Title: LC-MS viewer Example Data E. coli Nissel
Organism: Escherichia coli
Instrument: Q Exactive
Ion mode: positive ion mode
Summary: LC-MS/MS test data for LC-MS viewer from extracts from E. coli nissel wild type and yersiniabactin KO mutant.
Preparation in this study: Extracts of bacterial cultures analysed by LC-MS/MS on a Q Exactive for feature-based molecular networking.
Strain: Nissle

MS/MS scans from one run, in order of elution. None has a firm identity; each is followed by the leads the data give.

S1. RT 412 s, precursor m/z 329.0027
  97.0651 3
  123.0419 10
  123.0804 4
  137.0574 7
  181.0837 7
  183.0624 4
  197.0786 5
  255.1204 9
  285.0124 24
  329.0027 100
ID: Composition C13H10N2NaO3S2+; not identified further. Another ion of the same compound would help confirm this.

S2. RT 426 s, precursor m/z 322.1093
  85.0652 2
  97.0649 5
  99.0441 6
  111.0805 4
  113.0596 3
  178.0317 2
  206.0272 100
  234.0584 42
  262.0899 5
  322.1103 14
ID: Small ions: 99.0441 C5H7O2+, 97.0649 C6H9O+.

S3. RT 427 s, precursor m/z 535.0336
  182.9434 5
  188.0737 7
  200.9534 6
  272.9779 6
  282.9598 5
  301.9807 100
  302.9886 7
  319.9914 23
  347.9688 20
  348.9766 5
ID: Likely inorganic or metal-containing ion. Estimated probability 0.80.

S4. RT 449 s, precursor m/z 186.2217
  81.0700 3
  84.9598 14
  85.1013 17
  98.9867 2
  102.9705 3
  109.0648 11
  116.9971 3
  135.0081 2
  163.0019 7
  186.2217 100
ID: Composition C12H28N+; not identified further.

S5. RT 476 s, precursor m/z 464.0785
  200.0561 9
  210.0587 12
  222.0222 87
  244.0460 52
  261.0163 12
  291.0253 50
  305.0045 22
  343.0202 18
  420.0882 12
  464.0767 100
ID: Losses from the precursor: CO2 to 420.0882.

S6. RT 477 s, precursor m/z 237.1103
  90.9766 10
  121.1012 9 C9H13+
  123.0416 16 C5H8NaO2+
  123.0804 11 C8H11O+
  137.0960 15 C9H13O+
  159.1165 7
  177.1276 8
  179.0680 43 C8H12NaO3+ (C3H6O lost)
  179.1064 34 C11H15O2+ (H3NaO2 lost)
  237.1097 100 precursor
ID: Ion C11H18NaO4+, likely [M+Na]+ of C11H18O4; structure open. Estimated probability 0.84.

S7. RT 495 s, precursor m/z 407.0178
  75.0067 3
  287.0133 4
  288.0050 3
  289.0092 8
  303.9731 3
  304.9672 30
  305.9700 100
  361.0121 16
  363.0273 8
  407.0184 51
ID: Tentative formulas, best first: C16H16BrN4O2S+ (score 0.34, explains 93%). Losses from the precursor: CH2O2 to 361.0121.

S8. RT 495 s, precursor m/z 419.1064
  97.0649 3 C6H9O+
  123.0416 10 C5H8NaO2+
  137.0569 5 C6H10NaO2+
  153.0520 3
  197.0783 7
  211.0937 3
  255.0559 15 C12H12N2NaOS+
  271.1152 3
  317.0387 7 C13H14N2NaO2S2+
  419.1069 100 precursor
ID: Ion C18H24N2NaO4S2+, likely [M+Na]+ of C18H24N2O4S2; structure open. Another ion of the same compound would help confirm this. Estimated probability 0.90.

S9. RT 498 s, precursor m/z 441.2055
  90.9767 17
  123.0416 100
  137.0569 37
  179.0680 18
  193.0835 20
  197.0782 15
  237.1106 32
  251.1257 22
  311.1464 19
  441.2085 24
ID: Probably not a sample metabolite as such: magnesium adduct ion, MgC17H34N2O8Na+. Estimated probability 0.56.

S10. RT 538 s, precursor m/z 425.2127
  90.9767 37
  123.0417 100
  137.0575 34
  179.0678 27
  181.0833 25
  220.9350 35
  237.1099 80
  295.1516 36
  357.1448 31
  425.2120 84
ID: No annotation.

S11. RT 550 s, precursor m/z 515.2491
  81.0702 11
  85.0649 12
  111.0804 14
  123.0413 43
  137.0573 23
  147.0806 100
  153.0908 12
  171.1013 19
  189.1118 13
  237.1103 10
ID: Small ions: 111.0804 C7H11O+, 85.0649 C5H9O+, 81.0702 C6H9+.

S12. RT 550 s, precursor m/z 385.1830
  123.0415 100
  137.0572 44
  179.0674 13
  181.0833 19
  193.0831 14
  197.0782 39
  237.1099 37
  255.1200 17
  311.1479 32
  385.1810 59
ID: Tentative formulas, best first: C17H30NaO8+ (score 0.23, explains 83%).

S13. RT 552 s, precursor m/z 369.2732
  87.0553 47 C3H7N2O+
  88.0394 100 C3H6NO2+
  123.0416 49
  133.0607 89 C4H9N2O3+
  137.0575 15
  181.0832 24
  209.0788 20
  237.1098 22
  295.1528 16
  352.2478 15 C20H34NO4+ (NH3 lost)
ID: Best ion formula, uncertain: C20H37N2O4+. A better scan would help confirm this. Estimated probability 0.54.

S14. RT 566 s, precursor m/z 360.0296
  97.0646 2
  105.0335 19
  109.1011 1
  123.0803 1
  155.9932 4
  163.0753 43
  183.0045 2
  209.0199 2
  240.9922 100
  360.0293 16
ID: Tentative formulas, best first: C10H15N3NaO6S2+ (score 0.11, explains 100%).

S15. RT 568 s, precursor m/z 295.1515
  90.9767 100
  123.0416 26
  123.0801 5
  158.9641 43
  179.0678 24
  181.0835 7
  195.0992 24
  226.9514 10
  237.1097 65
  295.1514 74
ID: Best ion formula, uncertain: C14H24NaO5+.
